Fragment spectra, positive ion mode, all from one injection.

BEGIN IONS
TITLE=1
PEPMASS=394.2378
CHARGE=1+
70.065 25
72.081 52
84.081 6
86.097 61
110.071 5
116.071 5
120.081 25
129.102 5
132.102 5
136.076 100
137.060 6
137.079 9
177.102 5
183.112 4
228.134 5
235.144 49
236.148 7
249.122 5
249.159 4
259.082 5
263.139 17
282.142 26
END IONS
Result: Fragments with one fitting formula: 120.081 C8H10N+, 116.071 C5H10NO2+, 86.097 C5H12N+, 84.081 C5H10N+, 72.081 C4H10N+, 70.065 C4H8N+. Retention 137 s.

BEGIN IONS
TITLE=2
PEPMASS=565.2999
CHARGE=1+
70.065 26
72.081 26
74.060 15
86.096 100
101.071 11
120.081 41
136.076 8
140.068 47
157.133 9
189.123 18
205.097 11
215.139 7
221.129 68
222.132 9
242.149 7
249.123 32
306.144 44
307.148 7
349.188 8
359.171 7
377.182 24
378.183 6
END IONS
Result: Ion C26H41N6O8+, likely [M+H]+ of C26H40N6O8; structure open. A better scan would help confirm this. (p = 0.85). Retention 138 s.
Peak formulas, by exact mass: 70.065: C4H8N+; 72.081: C4H10N+; 74.060: C3H8NO+; 86.096: C5H12N+; 101.071: C4H9N2O+; 120.081: C8H10N+; 136.076: C8H10NO+; 140.068: C5H8N4O+•; 157.133: C8H17N2O+; 189.123: C8H17N2O3+; 205.097: C11H13N2O2+; 215.139: C10H19N2O3+; 221.129: C12H17N2O2+; 242.149: C11H20N3O3+; 249.123: C13H17N2O3+; 306.144: C15H20N3O4+; 377.182: C18H25N4O5+

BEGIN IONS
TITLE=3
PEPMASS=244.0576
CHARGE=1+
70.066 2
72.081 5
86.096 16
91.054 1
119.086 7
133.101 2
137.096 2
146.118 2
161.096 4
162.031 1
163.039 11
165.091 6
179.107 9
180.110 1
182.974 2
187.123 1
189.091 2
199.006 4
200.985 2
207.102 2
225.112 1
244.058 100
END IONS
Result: Tentative composition C11H11NNaO4+. This ion alone may not settle the call. Retention 139 s.

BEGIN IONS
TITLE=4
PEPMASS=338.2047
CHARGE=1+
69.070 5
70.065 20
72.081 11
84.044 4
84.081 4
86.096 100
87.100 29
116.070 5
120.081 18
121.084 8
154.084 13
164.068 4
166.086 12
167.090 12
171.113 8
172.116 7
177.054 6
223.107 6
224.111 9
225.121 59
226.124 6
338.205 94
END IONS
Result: Ion C15H29N3NaO4+, likely [M+Na]+ of C15H29N3O4; structure open. (p = 0.82). Retention 139 s.
Peak formulas, by exact mass: 69.070: C5H9+; 70.065: C4H8N+; 72.081: C4H10N+; 84.081: C5H10N+; 86.096: C5H12N+; 116.070: C5H10NO2+; 120.081: C8H10N+; 154.084: C6H13NNaO2+; 166.086: C9H12NO2+; 171.113: C8H15N2O2+; 177.054: C10H9O3+; 225.121: C9H18N2NaO3+; 338.205: C15H29N3NaO4+ precursor

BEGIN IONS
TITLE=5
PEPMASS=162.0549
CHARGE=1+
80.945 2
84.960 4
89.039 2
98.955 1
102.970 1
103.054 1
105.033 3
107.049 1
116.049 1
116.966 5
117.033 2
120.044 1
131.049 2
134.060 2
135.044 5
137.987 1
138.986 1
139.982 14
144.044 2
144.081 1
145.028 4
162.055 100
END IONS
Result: Composition C9H8NO2+; not identified further. A better scan would help confirm this. Retention 140 s.

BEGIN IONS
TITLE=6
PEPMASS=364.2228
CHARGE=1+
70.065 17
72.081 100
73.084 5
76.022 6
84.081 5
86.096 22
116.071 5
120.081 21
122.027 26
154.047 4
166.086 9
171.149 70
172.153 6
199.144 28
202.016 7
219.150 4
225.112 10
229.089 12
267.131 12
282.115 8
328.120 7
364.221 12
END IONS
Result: Tentatively Val-Val-Phe, CC(C)C(N)C(=O)NC(C(=O)NC(Cc1ccccc1)C(=O)O)C(C)C or a related isomer (C19H29N3O4, [M+H]+). (p = 0.63). Retention 141 s.
Candidates for C19H29N3O4 [M+H]+, with the chance of each: Val-Val-Phe, CC(C)C(N)C(=O)NC(C(=O)NC(Cc1ccccc1)C(=O)O)C(C)C, p=63%; none of these, p=37%
Peak formulas, by exact mass: 70.065: C4H8N+; 72.081: C4H10N+; 84.081: C5H10N+; 86.096: C5H12N+; 116.071: C5H10NO2+; 120.081: C8H10N+; 166.086: C9H12NO2+; 171.149: C9H19N2O+; 199.144: C10H19N2O2+; 219.150: C13H19N2O+; 225.112: C12H17O4+; 364.221: C19H30N3O4+ precursor

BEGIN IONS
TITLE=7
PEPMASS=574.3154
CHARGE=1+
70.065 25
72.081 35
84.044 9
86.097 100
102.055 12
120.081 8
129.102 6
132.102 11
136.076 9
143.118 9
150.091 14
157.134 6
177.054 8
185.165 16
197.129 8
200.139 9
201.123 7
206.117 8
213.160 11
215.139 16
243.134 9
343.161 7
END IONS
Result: Fragments with one fitting formula: 120.081 C8H10N+, 102.055 C4H8NO2+, 86.097 C5H12N+, 84.044 C4H6NO+, 72.081 C4H10N+, 70.065 C4H8N+. Retention 138 s.

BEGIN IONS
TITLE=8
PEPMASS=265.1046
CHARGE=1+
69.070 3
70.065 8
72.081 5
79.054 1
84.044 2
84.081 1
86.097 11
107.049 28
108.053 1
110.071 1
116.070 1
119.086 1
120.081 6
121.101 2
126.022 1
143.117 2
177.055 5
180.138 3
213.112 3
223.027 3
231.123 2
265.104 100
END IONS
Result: Fragments with one fitting formula: 121.101 C9H13+, 120.081 C8H10N+, 86.097 C5H12N+, 84.044 C4H6NO+, 79.054 C6H7+, 72.081 C4H10N+, 70.065 C4H8N+, 69.070 C5H9+. Retention 137 s.

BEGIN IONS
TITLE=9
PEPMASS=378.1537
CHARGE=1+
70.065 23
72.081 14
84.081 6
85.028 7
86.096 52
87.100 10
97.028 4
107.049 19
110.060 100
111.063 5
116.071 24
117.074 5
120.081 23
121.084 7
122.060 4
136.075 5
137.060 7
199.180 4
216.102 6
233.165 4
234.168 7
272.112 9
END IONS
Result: Tentative composition C19H24NO7+. (p = 0.60). Retention 138 s.
Peak formulas, by exact mass: 70.065: C4H8N+; 72.081: C4H10N+; 84.081: C5H10N+; 85.028: C4H5O2+; 86.096: C5H12N+; 107.049: C7H7O+; 110.060: C6H8NO+; 116.071: C5H10NO2+; 120.081: C8H10N+; 122.060: C7H8NO+; 136.075: C8H10NO+; 137.060: C8H9O2+; 216.102: C13H14NO2+; 272.112: C12H18NO6+

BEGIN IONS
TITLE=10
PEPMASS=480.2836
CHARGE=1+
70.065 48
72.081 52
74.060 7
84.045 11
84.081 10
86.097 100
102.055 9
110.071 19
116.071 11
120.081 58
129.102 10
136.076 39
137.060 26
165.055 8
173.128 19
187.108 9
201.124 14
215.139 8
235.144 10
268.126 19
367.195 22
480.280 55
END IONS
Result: Fragments with one fitting formula: 120.081 C8H10N+, 116.071 C5H10NO2+, 102.055 C4H8NO2+, 86.097 C5H12N+, 84.081 C5H10N+, 84.045 C4H6NO+, 74.060 C3H8NO+, 72.081 C4H10N+, 70.065 C4H8N+. Retention 136 s.

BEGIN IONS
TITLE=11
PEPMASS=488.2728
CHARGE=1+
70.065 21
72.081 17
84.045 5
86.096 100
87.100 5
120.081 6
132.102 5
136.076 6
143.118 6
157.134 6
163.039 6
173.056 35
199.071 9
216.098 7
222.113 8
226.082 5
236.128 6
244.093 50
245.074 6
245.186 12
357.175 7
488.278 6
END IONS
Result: Tentative composition C21H38N5O8+. (p = 0.61). Retention 136 s.
Peak formulas, by exact mass: 70.065: C4H8N+; 72.081: C4H10N+; 84.045: C4H6NO+; 86.096: C5H12N+; 120.081: C8H10N+; 132.102: C6H14NO2+; 136.076: C8H10NO+; 143.118: C7H15N2O+; 157.134: C8H17N2O+; 163.039: C9H7O3+; 173.056: C6H9N2O4+; 199.071: C8H11N2O4+; 216.098: C8H14N3O4+; 222.113: C12H16NO3+; 226.082: C9H12N3O4+; 236.128: C13H18NO3+; 244.093: C9H14N3O5+; 245.074: C4H13N4O8+; 245.186: C12H25N2O3+; 357.175: C15H25N4O6+

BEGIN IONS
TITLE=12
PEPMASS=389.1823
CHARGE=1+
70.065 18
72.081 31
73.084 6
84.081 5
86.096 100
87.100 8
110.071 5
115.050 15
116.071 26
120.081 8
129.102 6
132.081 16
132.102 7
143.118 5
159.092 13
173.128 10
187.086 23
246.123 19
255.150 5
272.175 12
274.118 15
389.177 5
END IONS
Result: [M+H]+ of C19H24N4O5; probably NC(CO)C(=O)NC(Cc1c[nH]c2ccccc12)C(=O)N1CCCC1C(=O)O or a near isomer. Likely class: Carboxylic acids and derivatives. (p = 0.73). Retention 135 s.
Candidates for C19H24N4O5 [M+H]+, with the chance of each: NC(CO)C(=O)NC(Cc1c[nH]c2ccccc12)C(=O)N1CCCC1C(=O)O, p=73%; none of these, p=27%
Peak formulas, by exact mass: 70.065: C4H8N+; 72.081: C4H10N+; 84.081: C5H10N+; 86.096: C5H12N+; 110.071: C5H8N3+; 115.050: C4H7N2O2+; 116.071: C5H10NO2+; 120.081: C8H10N+; 129.102: C6H13N2O+; 132.081: C9H10N+; 132.102: C6H14NO2+; 143.118: C7H15N2O+; 159.092: C10H11N2+; 173.128: C8H17N2O2+; 187.086: C11H11N2O+; 246.123: C13H16N3O2+; 255.150: C16H19N2O+; 272.175: C16H22N3O+; 274.118: C14H16N3O3+; 389.177: C19H25N4O5+ precursor

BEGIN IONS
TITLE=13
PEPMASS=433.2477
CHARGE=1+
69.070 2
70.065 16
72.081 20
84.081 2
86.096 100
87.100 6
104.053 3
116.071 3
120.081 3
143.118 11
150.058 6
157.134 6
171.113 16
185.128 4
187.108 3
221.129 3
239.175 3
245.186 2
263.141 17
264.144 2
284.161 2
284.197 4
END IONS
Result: Fragments with one fitting formula: 86.096 C5H12N+, 72.081 C4H10N+, 70.065 C4H8N+. Retention 135 s.

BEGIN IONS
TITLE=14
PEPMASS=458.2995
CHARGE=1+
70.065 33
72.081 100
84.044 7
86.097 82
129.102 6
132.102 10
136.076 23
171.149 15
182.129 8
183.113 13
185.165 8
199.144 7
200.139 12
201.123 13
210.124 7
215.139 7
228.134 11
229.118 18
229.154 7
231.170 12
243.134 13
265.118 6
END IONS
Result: Ion C21H40N5O6+, likely [M+H]+ of C21H39N5O6; structure open. (p = 0.88). Retention 137 s.
Peak formulas, by exact mass: 70.065: C4H8N+; 72.081: C4H10N+; 84.044: C4H6NO+; 86.097: C5H12N+; 129.102: C6H13N2O+; 132.102: C6H14NO2+; 136.076: C8H10NO+; 171.149: C9H19N2O+; 182.129: C9H16N3O+; 183.113: C9H15N2O2+; 185.165: C10H21N2O+; 199.144: C10H19N2O2+; 200.139: C9H18N3O2+; 201.123: C9H17N2O3+; 210.124: C10H16N3O2+; 215.139: C10H19N2O3+; 228.134: C10H18N3O3+; 229.118: C10H17N2O4+; 229.154: C11H21N2O3+; 231.170: C11H23N2O3+; 243.134: C11H19N2O4+

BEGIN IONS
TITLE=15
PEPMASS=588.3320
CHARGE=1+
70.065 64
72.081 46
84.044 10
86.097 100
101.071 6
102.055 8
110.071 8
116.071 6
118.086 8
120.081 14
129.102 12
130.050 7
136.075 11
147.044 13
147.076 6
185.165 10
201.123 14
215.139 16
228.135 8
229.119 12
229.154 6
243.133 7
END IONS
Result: Fragments with one fitting formula: 130.050 C5H8NO3+, 120.081 C8H10N+, 118.086 C5H12NO2+, 116.071 C5H10NO2+, 102.055 C4H8NO2+, 101.071 C4H9N2O+, 86.097 C5H12N+, 84.044 C4H6NO+, 72.081 C4H10N+, 70.065 C4H8N+. Retention 144 s.

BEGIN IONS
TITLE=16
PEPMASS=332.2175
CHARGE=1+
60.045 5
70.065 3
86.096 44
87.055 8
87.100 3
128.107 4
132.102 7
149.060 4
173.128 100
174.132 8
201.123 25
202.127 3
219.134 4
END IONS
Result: Tentatively Ser-Ile-Leu, CCC(C)C(NC(=O)C(N)CO)C(=O)NC(CC(C)C)C(=O)O or a related isomer (C15H29N3O5, [M+H]+). (p = 0.51). Retention 139 s.
Candidates for C15H29N3O5 [M+H]+, with the chance of each: Ser-Ile-Ile, CCC(C)C(NC(=O)C(NC(=O)C(N)CO)C(C)CC)C(=O)O, p=16%; Ser-Ile-Leu, CCC(C)C(NC(=O)C(N)CO)C(=O)NC(CC(C)C)C(=O)O, p=10%; Ser-Leu-Leu, CC(C)CC(NC(=O)C(CC(C)C)NC(=O)C(N)CO)C(=O)O, p=4%; Ser-Leu-Ile, CCC(C)C(NC(=O)C(CC(C)C)NC(=O)C(N)CO)C(=O)O, p=4%; none of these, p=66%
Peak formulas, by exact mass: 60.045: C2H6NO+; 86.096: C5H12N+; 87.055: C3H7N2O+; 132.102: C6H14NO2+; 149.060: C9H9O2+; 173.128: C8H17N2O2+; 201.123: C9H17N2O3+; 219.134: C9H19N2O4+

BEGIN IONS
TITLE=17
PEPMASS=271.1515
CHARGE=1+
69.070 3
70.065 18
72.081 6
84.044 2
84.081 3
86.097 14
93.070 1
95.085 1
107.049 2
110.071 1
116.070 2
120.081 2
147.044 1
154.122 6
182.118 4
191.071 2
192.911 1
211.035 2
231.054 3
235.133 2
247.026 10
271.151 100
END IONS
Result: Fragments with one fitting formula: 120.081 C8H10N+, 95.085 C7H11+, 93.070 C7H9+, 86.097 C5H12N+, 84.081 C5H10N+, 84.044 C4H6NO+, 72.081 C4H10N+, 70.065 C4H8N+, 69.070 C5H9+. Retention 138 s.

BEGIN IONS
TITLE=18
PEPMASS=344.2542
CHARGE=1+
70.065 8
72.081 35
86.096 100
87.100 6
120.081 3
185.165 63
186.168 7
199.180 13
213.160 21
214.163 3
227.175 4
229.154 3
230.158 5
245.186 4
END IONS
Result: Tentatively Val-Leu-Ile, CCC(C)C(NC(=O)C(CC(C)C)NC(=O)C(N)C(C)C)C(=O)O or a related isomer (C17H33N3O4, [M+H]+). (p = 0.52). Retention 140 s.
Candidates for C17H33N3O4 [M+H]+, with the chance of each: Val-Ile-Ile, CCC(C)C(NC(=O)C(NC(=O)C(N)C(C)C)C(C)CC)C(=O)O, p=6%; Val-Ile-Leu, CCC(C)C(NC(=O)C(N)C(C)C)C(=O)NC(CC(C)C)C(=O)O, p=4%; Val-Leu-Ile, CCC(C)C(NC(=O)C(CC(C)C)NC(=O)C(N)C(C)C)C(=O)O, p=3%; none of these, p=87%
Peak formulas, by exact mass: 70.065: C4H8N+; 72.081: C4H10N+; 86.096: C5H12N+; 185.165: C10H21N2O+; 199.180: C11H23N2O+; 213.160: C11H21N2O2+; 245.186: C12H25N2O3+ loss of C5H9NO

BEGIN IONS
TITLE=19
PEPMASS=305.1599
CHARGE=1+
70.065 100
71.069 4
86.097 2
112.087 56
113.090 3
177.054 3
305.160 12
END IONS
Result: Tentative composition C15H21N4O3+. (p = 0.54). Retention 136 s.
Candidates for C15H20N4O3 [M+H]+, with the chance of each: COc1cc(C=CC(=O)NC2CCCN2C(=N)N)ccc1O (in silico), p=13%; none of these, p=87%
Peak formulas, by exact mass: 70.065: C4H8N+; 112.087: C5H10N3+; 305.160: C15H21N4O3+ precursor

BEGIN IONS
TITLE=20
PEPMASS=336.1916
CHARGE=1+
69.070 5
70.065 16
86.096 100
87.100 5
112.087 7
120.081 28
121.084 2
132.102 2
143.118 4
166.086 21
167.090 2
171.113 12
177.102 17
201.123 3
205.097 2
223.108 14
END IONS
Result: Tentatively Ile-Gly-Phe, CCC(C)C(N)C(=O)NCC(=O)NC(Cc1ccccc1)C(=O)O or a related isomer (C17H25N3O4, [M+H]+). (p = 0.61). Retention 140 s.
Candidates for C17H25N3O4 [M+H]+, with the chance of each: Ile-Gly-Phe, CCC(C)C(N)C(=O)NCC(=O)NC(Cc1ccccc1)C(=O)O, p=61%; Leu-Gly-Phe, CC(C)CC(N)C(=O)NCC(=O)NC(Cc1ccccc1)C(=O)O, p=15%; none of these, p=24%
Peak formulas, by exact mass: 69.070: C5H9+; 70.065: C4H8N+; 86.096: C5H12N+; 112.087: C5H10N3+; 120.081: C8H10N+; 143.118: C7H15N2O+; 166.086: C9H12NO2+; 171.113: C8H15N2O2+; 177.102: C10H13N2O+; 223.108: C11H15N2O3+

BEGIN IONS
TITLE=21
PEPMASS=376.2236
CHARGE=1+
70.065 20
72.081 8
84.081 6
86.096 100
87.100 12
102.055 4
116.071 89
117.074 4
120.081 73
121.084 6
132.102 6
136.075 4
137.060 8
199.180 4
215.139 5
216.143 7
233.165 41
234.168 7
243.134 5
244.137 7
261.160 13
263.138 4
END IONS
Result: Tentatively Leu-Phe-Pro, CC(C)CC(N)C(=O)NC(Cc1ccccc1)C(=O)N1CCCC1C(=O)O or a related isomer (C20H29N3O4, [M+H]+). (p = 0.52). Retention 141 s.
Candidates for C20H29N3O4 [M+H]+, with the chance of each: Leu-Phe-Pro, CC(C)CC(N)C(=O)NC(Cc1ccccc1)C(=O)N1CCCC1C(=O)O, p=25%; Ile-Phe-Pro, CCC(C)C(N)C(=O)NC(Cc1ccccc1)C(=O)N1CCCC1C(=O)O, p=9%; Phe-Leu-Pro, CC(C)CC(NC(=O)C(N)Cc1ccccc1)C(=O)N1CCCC1C(=O)O, p=4%; Phe-Ile-Pro, CCC(C)C(NC(=O)C(N)Cc1ccccc1)C(=O)N1CCCC1C(=O)O, p=4%; none of these, p=58%
Peak formulas, by exact mass: 70.065: C4H8N+; 72.081: C4H10N+; 84.081: C5H10N+; 86.096: C5H12N+; 116.071: C5H10NO2+; 120.081: C8H10N+; 132.102: C6H14NO2+; 136.075: C8H10NO+; 137.060: C8H9O2+; 199.180: C11H23N2O+; 215.139: C10H19N2O3+; 233.165: C14H21N2O+; 243.134: C11H19N2O4+; 261.160: C15H21N2O2+; 263.138: C14H19N2O3+

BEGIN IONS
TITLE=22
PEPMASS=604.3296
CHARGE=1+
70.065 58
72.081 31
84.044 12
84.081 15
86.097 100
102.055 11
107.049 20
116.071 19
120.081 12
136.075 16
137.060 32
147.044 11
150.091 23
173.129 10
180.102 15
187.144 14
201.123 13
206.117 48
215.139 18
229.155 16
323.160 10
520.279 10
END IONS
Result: Tentative composition C28H47N5NaO8+. This ion alone may not settle the call. (p = 0.67). Retention 136 s.
Peak formulas, by exact mass: 70.065: C4H8N+; 72.081: C4H10N+; 84.044: C4H6NO+; 84.081: C5H10N+; 86.097: C5H12N+; 102.055: C4H8NO2+; 107.049: C7H7O+; 116.071: C5H10NO2+; 120.081: C8H10N+; 136.075: C8H10NO+; 137.060: C8H9O2+; 147.044: C9H7O2+; 150.091: C9H12NO+; 180.102: C10H14NO2+; 187.144: C9H19N2O2+; 201.123: C9H17N2O3+; 206.117: C12H16NO2+

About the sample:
Organism or sample type: Mus musculus
Instrument: Q Exactive
Preparation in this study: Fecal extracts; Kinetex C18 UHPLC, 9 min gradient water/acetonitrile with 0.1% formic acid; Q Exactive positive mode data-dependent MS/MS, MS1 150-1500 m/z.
Method: C18 UHPLC, Q Exactive, positive mode
Strain: C57BL/6N
Material: feces
Project: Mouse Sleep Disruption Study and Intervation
Tags: Sleep Disruption
